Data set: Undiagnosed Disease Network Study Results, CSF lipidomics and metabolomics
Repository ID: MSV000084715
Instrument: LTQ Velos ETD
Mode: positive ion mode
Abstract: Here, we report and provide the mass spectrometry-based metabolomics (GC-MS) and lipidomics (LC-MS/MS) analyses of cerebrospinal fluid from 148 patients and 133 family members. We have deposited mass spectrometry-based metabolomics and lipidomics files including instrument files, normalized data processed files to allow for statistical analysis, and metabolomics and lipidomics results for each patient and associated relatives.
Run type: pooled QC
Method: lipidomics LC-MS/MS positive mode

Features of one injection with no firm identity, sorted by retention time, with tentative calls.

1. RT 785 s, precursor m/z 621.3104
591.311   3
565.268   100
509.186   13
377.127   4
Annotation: Best ion formula, uncertain: C33H51O7P2+. A better scan would help confirm this.

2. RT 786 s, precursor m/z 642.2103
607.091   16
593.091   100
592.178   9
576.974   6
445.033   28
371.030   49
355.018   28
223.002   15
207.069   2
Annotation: Likely siloxane background ion. A better scan would help confirm this. (p = 0.93)

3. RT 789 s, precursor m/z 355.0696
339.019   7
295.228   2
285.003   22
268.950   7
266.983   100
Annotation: Likely siloxane background ion. A better scan would help confirm this. (p = 0.93)
